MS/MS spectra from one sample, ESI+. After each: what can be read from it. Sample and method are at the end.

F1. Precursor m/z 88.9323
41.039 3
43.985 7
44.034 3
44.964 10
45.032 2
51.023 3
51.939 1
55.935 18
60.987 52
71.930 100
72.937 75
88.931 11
Reads as inorganic or metal-containing ion.

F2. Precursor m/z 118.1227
44.050 61 C2H6N+ (C4H10O lost)
44.992 3
45.034 25 C2H5O+ (C4H11N lost)
46.065 7 C2H8N+ (C4H8O lost)
58.065 82 C3H8N+ (C3H8O lost)
59.073 100
62.981 3
67.935 5
71.929 12
72.081 44 C4H10N+ (C2H6O lost)
72.937 17
72.985 3
73.938 4
74.096 10 C4H12N+ (C2H4O lost)
76.933 2
90.903 2
91.054 79
92.057 3
100.098 3
100.111 24 C6H14N+ (H2O lost)
116.058 2
118.122 21 C6H16NO+ (precursor)
[M+H]+ of C6H15NO; best candidate, uncertain: N,N-Diethylethanolamine, CCN(CC)CCO. The call may need more than this one scan.
Chance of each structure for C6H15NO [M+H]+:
- 55% N,N-Diethylethanolamine, CCN(CC)CCO
- 45% something else

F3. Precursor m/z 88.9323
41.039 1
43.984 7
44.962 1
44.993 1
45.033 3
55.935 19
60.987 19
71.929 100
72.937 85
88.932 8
Reads as inorganic or metal-containing ion.

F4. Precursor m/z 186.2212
41.038 8 C3H5+ (C9H23N lost)
42.042 5
57.069 29 C4H9+ (C8H19N lost)
70.957 3
72.081 9 C4H10N+ (C8H18 lost)
72.936 1
74.097 13 C4H12N+ (C8H16 lost)
84.961 4
84.973 11
86.098 1
100.944 3
110.902 1
128.139 2
130.044 2
130.157 13
140.910 7
182.064 5
186.221 100 C12H28N+ (precursor)
Ion formula C12H28N+; adduct and structure open. A better scan would help confirm this.

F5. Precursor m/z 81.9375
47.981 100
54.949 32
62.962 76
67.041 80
Reads as inorganic or metal-containing ion.

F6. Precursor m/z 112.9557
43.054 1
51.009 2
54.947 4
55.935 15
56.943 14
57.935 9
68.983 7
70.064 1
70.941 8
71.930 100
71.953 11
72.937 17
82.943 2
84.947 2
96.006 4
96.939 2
Reads as inorganic or metal-containing ion.

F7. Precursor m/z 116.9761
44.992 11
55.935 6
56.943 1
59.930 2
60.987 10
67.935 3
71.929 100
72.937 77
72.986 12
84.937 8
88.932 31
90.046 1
Reads as inorganic or metal-containing ion.

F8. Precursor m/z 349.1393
85.028 29 C4H5O2+
132.079 16
144.081 44 C10H10N+
146.059 27 C9H8NO+
154.050 12 C7H8NO3+ (C10H13NO3 lost)
156.081 76 C11H10N+ (C6H11NO6 lost)
168.078 11 C9H12O3+•
170.058 24
183.091 12 C12H11N2+ (C5H10O6 lost)
184.074 14
188.070 100 C11H10NO2+ (C6H11NO4 lost)
202.083 25
210.090 11
218.064 30
229.097 38 C13H13N2O2+ (C4H8O4 lost)
230.080 30 C13H12NO3+ (C4H9NO3 lost)
230.095 22
258.110 40 C12H18O6+•
276.121 20 C15H18NO4+ (C2H3NO2 lost)
314.104 15
332.113 69 C17H18NO6+ (NH3 lost)
349.140 20 C17H21N2O6+ (precursor)
Ion C17H21N2O6+, likely [M+H]+ of C17H20N2O6; structure open.

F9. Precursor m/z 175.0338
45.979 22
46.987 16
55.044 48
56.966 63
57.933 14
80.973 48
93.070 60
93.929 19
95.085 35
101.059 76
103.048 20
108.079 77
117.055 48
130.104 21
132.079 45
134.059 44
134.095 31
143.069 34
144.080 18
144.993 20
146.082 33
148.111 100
No confident formula. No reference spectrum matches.

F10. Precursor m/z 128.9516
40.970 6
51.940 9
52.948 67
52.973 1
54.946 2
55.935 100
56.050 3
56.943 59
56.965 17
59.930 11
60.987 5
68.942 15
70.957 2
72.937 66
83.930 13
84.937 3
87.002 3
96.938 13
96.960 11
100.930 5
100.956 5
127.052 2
Reads as inorganic or metal-containing ion.

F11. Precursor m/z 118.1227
44.050 46 C2H6N+ (C4H10O lost)
45.034 26
46.065 4 C2H8N+ (C4H8O lost)
53.939 1
55.055 1
55.934 1
57.935 2
58.066 84 C3H8N+ (C3H8O lost)
59.073 100
60.984 2
62.982 1
67.935 4
71.930 8
72.081 32 C4H10N+ (C2H6O lost)
72.937 22
74.097 10 C4H12N+ (C2H4O lost)
76.932 2
88.931 2
89.939 3
91.054 5
100.112 28 C6H14N+ (H2O lost)
118.123 23 C6H16NO+ (precursor)
[M+H]+ of C6H15NO, probably N,N-Diethylethanolamine, CCN(CC)CCO.
Chance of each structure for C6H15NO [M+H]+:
- 79% N,N-Diethylethanolamine, CCN(CC)CCO
- 21% something else

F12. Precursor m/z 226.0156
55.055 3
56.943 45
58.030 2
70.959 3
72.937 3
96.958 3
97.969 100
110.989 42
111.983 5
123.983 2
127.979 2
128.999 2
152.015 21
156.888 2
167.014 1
Reads as inorganic or metal-containing ion.

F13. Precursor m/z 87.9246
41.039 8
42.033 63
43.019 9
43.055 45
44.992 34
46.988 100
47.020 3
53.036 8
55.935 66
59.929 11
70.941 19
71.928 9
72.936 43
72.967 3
Reads as inorganic or metal-containing ion.

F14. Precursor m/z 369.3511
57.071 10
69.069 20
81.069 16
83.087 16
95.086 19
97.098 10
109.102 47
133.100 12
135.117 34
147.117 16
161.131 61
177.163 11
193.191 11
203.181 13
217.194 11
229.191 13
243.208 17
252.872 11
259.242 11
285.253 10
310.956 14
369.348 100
Fragments with one fitting formula: 147.117 C11H15+, 135.117 C10H15+, 81.069 C6H9+, 69.069 C5H9+. No confident formula. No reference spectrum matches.

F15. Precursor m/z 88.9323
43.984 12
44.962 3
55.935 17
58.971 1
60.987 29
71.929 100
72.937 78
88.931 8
Reads as inorganic or metal-containing ion.

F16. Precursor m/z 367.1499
85.028 8 C4H5O2+
130.065 14 C9H8N+
131.032 9
132.080 14 C9H10N+
144.081 16 C10H10N+
146.060 15 C9H8NO+
156.081 16 C11H10N+
168.080 6 C12H10N+ (C5H13NO7 lost)
188.070 65 C11H10NO2+ (C6H13NO5 lost)
202.085 16 C12H12NO2+ (C5H11NO5 lost)
218.065 11 C8H12NO6+ (C9H11NO lost)
229.096 100 C13H13N2O2+ (C4H10O5 lost)
240.100 6
247.105 7
254.081 7 C15H12NO3+ (C2H11NO4 lost)
258.112 18 C15H16NO3+ (C2H7NO4 lost)
276.123 24 C15H18NO4+ (C2H5NO3 lost)
303.132 10
314.103 6 C17H16NO5+ (2 H2O + NH3 lost)
331.128 16 C17H19N2O5+ (2 H2O lost)
332.113 44 C17H18NO6+ (H2O + NH3 lost)
349.138 21 C17H21N2O6+ (H2O lost)
[M+H]+ of C17H22N2O7; probably 1-beta-D-Glucopyranosyl-L-tryptophan, NC(Cc1cn(C2OC(CO)C(O)C(O)C2O)c2ccccc12)C(=O)O or a near isomer.
Chance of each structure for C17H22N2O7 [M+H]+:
- 30% Tryptophan 2-C-mannoside, NC(Cc1c(C2OC(CO)C(O)C(O)C2O)[nH]c2ccccc12)C(=O)O
- 22% 1-beta-D-Glucopyranosyl-L-tryptophan, NC(Cc1cn(C2OC(CO)C(O)C(O)C2O)c2ccccc12)C(=O)O
- 3% O=C(O)C1Cc2c([nH]c3ccccc23)C(C(O)C(O)C(O)C(O)CO)N1
- 45% something else

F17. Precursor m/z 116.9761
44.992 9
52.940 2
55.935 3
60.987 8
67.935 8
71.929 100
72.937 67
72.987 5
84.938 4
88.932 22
Reads as inorganic or metal-containing ion.

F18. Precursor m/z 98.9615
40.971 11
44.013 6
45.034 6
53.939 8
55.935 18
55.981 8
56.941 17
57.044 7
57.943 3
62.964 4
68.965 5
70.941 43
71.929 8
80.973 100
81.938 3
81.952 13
Reads as inorganic or metal-containing ion.

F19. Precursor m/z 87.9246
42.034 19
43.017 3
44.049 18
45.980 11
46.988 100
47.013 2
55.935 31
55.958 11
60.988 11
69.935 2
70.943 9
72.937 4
Reads as inorganic or metal-containing ion.

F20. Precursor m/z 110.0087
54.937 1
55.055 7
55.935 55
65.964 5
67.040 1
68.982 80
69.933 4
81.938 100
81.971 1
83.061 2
Reads as inorganic or metal-containing ion.

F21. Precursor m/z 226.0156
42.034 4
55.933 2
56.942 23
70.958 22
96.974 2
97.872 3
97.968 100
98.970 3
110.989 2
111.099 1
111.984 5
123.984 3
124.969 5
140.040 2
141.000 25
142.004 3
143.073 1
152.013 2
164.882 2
Reads as inorganic or metal-containing ion.

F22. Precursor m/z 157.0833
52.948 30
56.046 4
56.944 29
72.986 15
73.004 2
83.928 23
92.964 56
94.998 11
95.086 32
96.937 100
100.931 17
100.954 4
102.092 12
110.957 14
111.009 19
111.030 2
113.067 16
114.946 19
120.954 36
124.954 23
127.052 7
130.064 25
Reads as inorganic or metal-containing ion. A better scan would help confirm this.

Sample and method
Species: Homo sapiens
Acquired on: 6545 Q-TOF LC/MS
Data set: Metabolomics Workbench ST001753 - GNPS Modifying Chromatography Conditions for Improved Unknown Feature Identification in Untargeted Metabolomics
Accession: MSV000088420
